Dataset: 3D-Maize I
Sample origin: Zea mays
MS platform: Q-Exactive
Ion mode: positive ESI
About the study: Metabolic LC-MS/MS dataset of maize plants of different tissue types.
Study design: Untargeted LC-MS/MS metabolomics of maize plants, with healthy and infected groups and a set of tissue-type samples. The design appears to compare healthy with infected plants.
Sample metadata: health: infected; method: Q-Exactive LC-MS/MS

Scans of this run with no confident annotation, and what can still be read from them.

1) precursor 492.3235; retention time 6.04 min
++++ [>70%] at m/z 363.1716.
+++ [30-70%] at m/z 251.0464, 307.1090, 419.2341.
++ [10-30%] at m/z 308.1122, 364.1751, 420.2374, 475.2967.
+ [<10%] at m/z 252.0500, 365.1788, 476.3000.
[M+NH4]+ of C28H43O4P; best candidate, uncertain: bis(2,4-ditert-butylphenyl) hydrogen phosphate, CC(C)(C)c1ccc(OP(=O)(O)Oc2ccc(C(C)(C)C)cc2C(C)(C)C)c(C(C)(C)C)c1.
Chance of each structure for C28H43O4P [M+NH4]+: bis(2,4-ditert-butylphenyl) hydrogen phosphate, CC(C)(C)c1ccc(OP(=O)(O)Oc2ccc(C(C)(C)C)cc2C(C)(C)C)c(C(C)(C)C)c1 0.64 | bis(2,6-ditert-butylphenyl) hydrogen phosphate, CC(C)(C)c1cccc(C(C)(C)C)c1OP(=O)(O)Oc1c(C(C)(C)C)cccc1C(C)(C)C 0.04 | bis(3,5-ditert-butylphenyl) hydrogen phosphate, CC(C)(C)c1cc(OP(=O)(O)Oc2cc(C(C)(C)C)cc(C(C)(C)C)c2)cc(C(C)(C)C)c1 0.03 | none of these 0.29
Fragment ions: 251.0464: C12H12O4P+ | 307.1090: C16H20O4P+ | 363.1716: C20H28O4P+ | 419.2341: C24H36O4P+ loss of C4H11N | 475.2967: C28H44O4P+ loss of NH3

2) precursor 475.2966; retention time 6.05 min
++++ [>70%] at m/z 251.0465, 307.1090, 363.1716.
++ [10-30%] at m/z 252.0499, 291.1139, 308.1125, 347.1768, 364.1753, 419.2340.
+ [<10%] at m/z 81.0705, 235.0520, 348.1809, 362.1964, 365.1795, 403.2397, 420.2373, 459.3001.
Likely formula C28H43O4P ([M+H]+, ion C28H44O4P+).
Chance of each structure for C28H43O4P [M+H]+: bis(2,4-ditert-butylphenyl) hydrogen phosphate, CC(C)(C)c1ccc(OP(=O)(O)Oc2ccc(C(C)(C)C)cc2C(C)(C)C)c(C(C)(C)C)c1 0.30 | bis(2,6-ditert-butylphenyl) hydrogen phosphate, CC(C)(C)c1cccc(C(C)(C)C)c1OP(=O)(O)Oc1c(C(C)(C)C)cccc1C(C)(C)C 0.07 | CC(C)(C)CC(C)(C)c1ccc(OP(=O)(O)Oc2ccc(C(C)(C)CC(C)(C)C)cc2)cc1 0.04 | bis(3,5-ditert-butylphenyl) hydrogen phosphate, CC(C)(C)c1cc(OP(=O)(O)Oc2cc(C(C)(C)C)cc(C(C)(C)C)c2)cc(C(C)(C)C)c1 0.03 | none of these 0.56
Fragment ions: 235.0520: C12H12O3P+ | 251.0465: C12H12O4P+ | 307.1090: C16H20O4P+ | 347.1768: C20H28O3P+ | 363.1716: C20H28O4P+ | 403.2397: C24H36O3P+ loss of C4H8O | 419.2340: C24H36O4P+ loss of C4H8

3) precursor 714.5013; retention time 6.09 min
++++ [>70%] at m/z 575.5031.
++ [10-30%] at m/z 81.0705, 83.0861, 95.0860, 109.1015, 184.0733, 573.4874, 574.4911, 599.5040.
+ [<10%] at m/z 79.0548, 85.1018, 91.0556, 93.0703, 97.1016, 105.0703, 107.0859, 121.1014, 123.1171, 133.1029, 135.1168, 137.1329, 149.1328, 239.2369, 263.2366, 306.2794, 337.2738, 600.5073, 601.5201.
Fragments with one fitting formula: 135.1168 C10H15+, 123.1171 C9H15+, 121.1014 C9H13+, 109.1015 C8H13+, 107.0859 C8H11+, 97.1016 C7H13+, 95.0860 C7H11+, 93.0703 C7H9+, 85.1018 C6H13+, 83.0861 C6H11+, 81.0705 C6H9+, 79.0548 C6H7+.

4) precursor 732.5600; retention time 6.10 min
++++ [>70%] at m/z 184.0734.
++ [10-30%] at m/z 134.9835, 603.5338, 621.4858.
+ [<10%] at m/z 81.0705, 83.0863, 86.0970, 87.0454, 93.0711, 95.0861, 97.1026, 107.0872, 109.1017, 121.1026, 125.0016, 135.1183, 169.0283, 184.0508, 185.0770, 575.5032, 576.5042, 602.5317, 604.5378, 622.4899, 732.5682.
Fragments with one fitting formula: 95.0861 C7H11+, 86.0970 C5H12N+, 81.0705 C6H9+.

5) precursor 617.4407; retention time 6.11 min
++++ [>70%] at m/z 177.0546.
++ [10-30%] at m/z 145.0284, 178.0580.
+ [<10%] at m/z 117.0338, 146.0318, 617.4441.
[M+H]+ of C37H60O7; a weak lead is COc1cc(C=CC(=O)OCC2COC(=O)CCCCCCCCCCCCCCCCCCCCCCCO2)ccc1O or something close to it.
Chance of each structure: COc1cc(C=CC(=O)OCC2COC(=O)CCCCCCCCCCCCCCCCCCCCCCCO2)ccc1O as [M+H]+ 0.32 | COc1cc(C=CC(=O)OCCCCCCCCCCCCCCCCCCCCCCCC(=O)OCC(O)CO)ccc1O as [M+H-H2O]+ 0.09 | none of these 0.59
Fragment ions: 145.0284: C9H5O2+ | 177.0546: C10H9O3+ | 617.4441: precursor

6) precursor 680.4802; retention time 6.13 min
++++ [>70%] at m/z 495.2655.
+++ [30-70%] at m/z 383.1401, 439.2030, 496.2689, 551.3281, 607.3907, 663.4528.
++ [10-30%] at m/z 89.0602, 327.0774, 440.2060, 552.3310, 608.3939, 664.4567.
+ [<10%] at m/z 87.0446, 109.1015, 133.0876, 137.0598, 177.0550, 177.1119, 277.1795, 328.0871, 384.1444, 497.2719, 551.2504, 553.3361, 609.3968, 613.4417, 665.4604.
[M+NH4]+ of C42H63O4P, probably Tris(2,4-di-tert-butylphenyl)phosphate, CC(C)(C)c1ccc(OP(=O)(Oc2ccc(C(C)(C)C)cc2C(C)(C)C)Oc2ccc(C(C)(C)C)cc2C(C)(C)C)c(C(C)(C)C)c1.
Chance of each structure for C42H63O4P [M+NH4]+: Tris(2,4-di-tert-butylphenyl)phosphate, CC(C)(C)c1ccc(OP(=O)(Oc2ccc(C(C)(C)C)cc2C(C)(C)C)Oc2ccc(C(C)(C)C)cc2C(C)(C)C)c(C(C)(C)C)c1 0.84 | none of these 0.16
Fragment ions: 439.2030: C26H32O4P+ | 495.2655: C30H40O4P+ | 551.3281: C34H48O4P+ | 607.3907: C38H56O4P+ loss of C4H11N | 663.4528: C42H64O4P+ loss of NH3

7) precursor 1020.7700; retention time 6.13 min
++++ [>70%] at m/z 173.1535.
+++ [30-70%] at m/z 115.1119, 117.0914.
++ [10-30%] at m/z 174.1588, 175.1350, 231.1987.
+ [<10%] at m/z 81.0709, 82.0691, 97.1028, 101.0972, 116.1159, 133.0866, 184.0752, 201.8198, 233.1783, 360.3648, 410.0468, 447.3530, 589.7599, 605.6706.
Best ion formula, uncertain: C52H110NO17+.
Chance of each structure for C52H106O17 [M+NH4]+: CCCCOCC(C)OCC(C)OCC(C)OCC(C)OCC(C)OCC(C)OCC(C)OCC(C)OCC(C)OCC(C)OCC(C)OCC(C)OCC(C)OCC(C)OCC(C)OCC(C)O 0.48 | none of these 0.52
Fragment ions: 115.1119: C7H15O+ | 117.0914: C6H13O2+ | 173.1535: C10H21O2+ | 231.1987: C16H25N+•

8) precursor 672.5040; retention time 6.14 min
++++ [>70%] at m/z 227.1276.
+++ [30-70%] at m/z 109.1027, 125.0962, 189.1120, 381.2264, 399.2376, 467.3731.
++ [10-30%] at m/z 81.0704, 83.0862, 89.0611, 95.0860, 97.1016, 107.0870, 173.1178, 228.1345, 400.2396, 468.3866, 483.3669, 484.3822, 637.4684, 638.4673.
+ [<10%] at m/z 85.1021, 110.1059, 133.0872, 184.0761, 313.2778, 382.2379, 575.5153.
Best ion formula, uncertain: C37H70NO9+.
Fragment ions: 81.0704: C6H9+ | 83.0862: C6H11+ | 85.1021: C6H13+ | 95.0860: C7H11+ | 97.1016: C7H13+ | 125.0962: C8H13O+ | 173.1178: C9H17O3+ | 184.0761: C12H10NO+ | 189.1120: C9H17O4+ | 227.1276: C12H19O4+ | 399.2376: C21H35O7+ | 467.3731: C28H51O5+ | 637.4684: C37H65O8+ loss of H2O + NH3 | 638.4673: C36H64NO8+ loss of CH6O

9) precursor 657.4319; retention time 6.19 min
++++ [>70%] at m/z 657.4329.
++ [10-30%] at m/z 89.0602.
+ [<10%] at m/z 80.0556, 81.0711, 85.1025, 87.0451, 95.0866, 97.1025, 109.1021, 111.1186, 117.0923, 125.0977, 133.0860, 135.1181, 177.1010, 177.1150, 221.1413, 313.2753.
Likely formula C37H62O8 ([M+Na]+, ion C37H62NaO8+). Another ion of the same compound would help confirm this.
Fragment ions: 81.0711: C6H9+ | 85.1025: C6H13+ | 87.0451: C4H7O2+ | 95.0866: C7H11+ | 97.1025: C7H13+ | 109.1021: C8H13+ | 117.0923: C6H13O2+ | 135.1181: C10H15+ | 313.2753: C19H37O3+ | 657.4329: precursor

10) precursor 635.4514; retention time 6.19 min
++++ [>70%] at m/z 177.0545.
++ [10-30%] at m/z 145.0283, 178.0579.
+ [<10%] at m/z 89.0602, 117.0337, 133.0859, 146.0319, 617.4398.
[M+H]+ of C37H62O8; a weak lead is COc1cc(C=CC(=O)OCCCCCCCCCCCCCCCCCCCCCCCC(=O)OCC(O)CO)ccc1O or something close to it.
Chance of each structure for C37H62O8 [M+H]+: COc1cc(C=CC(=O)OCCCCCCCCCCCCCCCCCCCCCCCC(=O)OCC(O)CO)ccc1O 0.24 | COc1cc(C=CC(=O)OCC(O)COC(=O)CCCCCCCCCCCCCCCCCCCCCCCO)ccc1O (in silico) 0.03 | none of these 0.73
Fragment ions: 145.0283: C9H5O2+ | 177.0545: C10H9O3+

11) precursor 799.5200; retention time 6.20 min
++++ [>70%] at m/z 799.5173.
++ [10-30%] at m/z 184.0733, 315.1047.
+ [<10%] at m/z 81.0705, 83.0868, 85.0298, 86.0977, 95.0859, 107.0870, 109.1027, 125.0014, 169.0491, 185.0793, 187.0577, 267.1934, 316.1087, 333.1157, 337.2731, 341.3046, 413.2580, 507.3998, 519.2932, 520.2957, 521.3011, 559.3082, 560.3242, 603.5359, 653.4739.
Fragments with one fitting formula: 95.0859 C7H11+, 81.0705 C6H9+.

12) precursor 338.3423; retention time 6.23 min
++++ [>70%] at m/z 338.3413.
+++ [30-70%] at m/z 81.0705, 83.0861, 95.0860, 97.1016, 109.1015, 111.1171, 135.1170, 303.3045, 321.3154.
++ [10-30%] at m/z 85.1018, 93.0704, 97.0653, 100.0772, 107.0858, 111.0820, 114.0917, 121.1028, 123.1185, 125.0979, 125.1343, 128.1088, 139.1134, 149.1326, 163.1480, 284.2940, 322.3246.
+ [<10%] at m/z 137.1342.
Likely formula C22H43NO ([M+H]+, ion C22H44NO+).
Fragment ions: 81.0705: C6H9+ | 83.0861: C6H11+ | 85.1018: C6H13+ | 93.0704: C7H9+ | 95.0860: C7H11+ | 97.0653: C6H9O+ | 97.1016: C7H13+ | 107.0858: C8H11+ | 109.1015: C8H13+ | 111.1171: C8H15+ | 114.0917: C6H12NO+ | 135.1170: C10H15+ | 149.1326: C11H17+ | 163.1480: C12H19+ | 303.3045: C22H39+ loss of H2O + NH3 | 321.3154: C22H41O+ loss of NH3 | 338.3413: precursor

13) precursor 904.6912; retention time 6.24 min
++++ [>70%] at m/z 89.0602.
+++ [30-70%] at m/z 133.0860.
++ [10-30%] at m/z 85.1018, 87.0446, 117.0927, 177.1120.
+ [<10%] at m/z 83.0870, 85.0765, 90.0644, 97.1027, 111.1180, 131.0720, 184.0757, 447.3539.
Likely formula C46H94O15 ([M+NH4]+, ion C46H98NO15+).
Chance of each structure for C46H94O15 [M+NH4]+: CCCCCCCCCCCCCCCCCCOCCOCCOCCOCCOCCOCCOCCOCCOCCOCCOCCOCCOCCOCCO 0.48 | none of these 0.52
Fragment ions: 85.1018: C6H13+ | 87.0446: C4H7O2+ | 89.0602: C4H9O2+ | 133.0860: C6H13O3+ | 177.1120: C8H17O4+

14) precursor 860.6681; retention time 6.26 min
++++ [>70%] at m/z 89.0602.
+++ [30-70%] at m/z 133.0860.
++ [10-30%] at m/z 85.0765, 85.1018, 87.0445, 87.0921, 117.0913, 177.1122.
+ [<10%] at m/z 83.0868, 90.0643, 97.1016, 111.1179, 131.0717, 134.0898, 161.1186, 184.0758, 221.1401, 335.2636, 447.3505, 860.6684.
[M+NH4]+ of C44H90O14; a weak lead is CCCCCCCCCCCCCCCCCCOCCOCCOCCOCCOCCOCCOCCOCCOCCOCCOCCOCCOCCO or something close to it. Class: Organooxygen compounds.
Chance of each structure for C44H90O14 [M+NH4]+: CCCCCCCCCCCCCCCCCCOCCOCCOCCOCCOCCOCCOCCOCCOCCOCCOCCOCCOCCO 0.58 | none of these 0.42
Fragment ions: 83.0868: C6H11+ | 85.1018: C6H13+ | 87.0445: C4H7O2+ | 89.0602: C4H9O2+ | 97.1016: C7H13+ | 111.1179: C8H15+ | 117.0913: C6H13O2+ | 133.0860: C6H13O3+ | 177.1122: C8H17O4+ | 184.0758: C12H10NO+ | 860.6684: precursor

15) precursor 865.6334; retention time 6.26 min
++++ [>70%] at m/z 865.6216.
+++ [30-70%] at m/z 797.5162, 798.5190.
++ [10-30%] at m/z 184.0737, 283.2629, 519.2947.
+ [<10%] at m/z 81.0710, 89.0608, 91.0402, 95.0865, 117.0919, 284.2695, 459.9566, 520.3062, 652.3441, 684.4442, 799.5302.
Fragments with one fitting formula: 117.0919 C6H13O2+, 95.0865 C7H11+.

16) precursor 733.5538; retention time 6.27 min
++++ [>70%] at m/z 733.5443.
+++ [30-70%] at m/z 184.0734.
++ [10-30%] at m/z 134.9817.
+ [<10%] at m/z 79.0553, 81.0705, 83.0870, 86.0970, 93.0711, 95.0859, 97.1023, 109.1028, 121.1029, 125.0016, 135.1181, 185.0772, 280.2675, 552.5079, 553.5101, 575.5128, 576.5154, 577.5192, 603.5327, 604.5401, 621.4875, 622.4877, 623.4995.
A weak lead: PE 35:1, C40H78NO8P, [M+H]+. What was isolated is the M+1 isotope of that ion.

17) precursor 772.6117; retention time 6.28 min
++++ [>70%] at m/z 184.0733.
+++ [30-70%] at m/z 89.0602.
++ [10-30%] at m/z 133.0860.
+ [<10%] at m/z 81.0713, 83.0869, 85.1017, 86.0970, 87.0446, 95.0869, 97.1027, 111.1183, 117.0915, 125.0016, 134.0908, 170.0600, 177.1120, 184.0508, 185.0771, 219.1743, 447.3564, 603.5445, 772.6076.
Fragments with one fitting formula: 117.0915 C6H13O2+, 89.0602 C4H9O2+, 86.0970 C5H12N+, 85.1017 C6H13+. Possible markers: 89.0602 (polyethylene glycol unit).

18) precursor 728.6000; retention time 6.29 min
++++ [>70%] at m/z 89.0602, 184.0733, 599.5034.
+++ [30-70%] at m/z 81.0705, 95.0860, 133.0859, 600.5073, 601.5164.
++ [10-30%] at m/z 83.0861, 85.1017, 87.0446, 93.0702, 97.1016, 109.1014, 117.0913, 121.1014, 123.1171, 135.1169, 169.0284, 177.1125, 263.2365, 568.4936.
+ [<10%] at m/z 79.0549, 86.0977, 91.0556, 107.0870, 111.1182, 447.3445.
Fragments with one fitting formula: 135.1169 C10H15+, 123.1171 C9H15+, 121.1014 C9H13+, 117.0913 C6H13O2+, 109.1014 C8H13+, 97.1016 C7H13+, 95.0860 C7H11+, 93.0702 C7H9+, 89.0602 C4H9O2+, 87.0446 C4H7O2+, 85.1017 C6H13+, 83.0861 C6H11+, 81.0705 C6H9+, 79.0549 C6H7+. Possible markers: 89.0602 (polyethylene glycol unit).

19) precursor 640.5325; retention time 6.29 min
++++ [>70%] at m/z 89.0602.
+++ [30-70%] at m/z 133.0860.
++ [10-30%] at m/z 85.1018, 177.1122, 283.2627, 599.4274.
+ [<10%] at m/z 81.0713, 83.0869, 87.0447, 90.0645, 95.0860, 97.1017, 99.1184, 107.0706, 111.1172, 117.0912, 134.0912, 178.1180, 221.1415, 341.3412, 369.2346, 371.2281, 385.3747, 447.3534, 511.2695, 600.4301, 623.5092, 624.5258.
[M+NH4]+ of C34H70O9; a weak lead is CCCCCCCCCCCCCCCCCCOCCOCCOCCOCCOCCOCCOCCOCCO or something close to it.
Chance of each structure for C34H70O9 [M+NH4]+: CCCCCCCCCCCCCCCCCCOCCOCCOCCOCCOCCOCCOCCOCCO 0.61 | none of these 0.39
Fragment ions: 85.1018: C6H13+ | 87.0447: C4H7O2+ | 95.0860: C7H11+ | 97.1017: C7H13+ | 107.0706: C4H11O3+ | 111.1172: C8H15+ | 117.0912: C6H13O2+ | 341.3412: C22H45O2+ | 371.2281: C16H35O9+ | 623.5092: C34H71O9+ loss of NH3
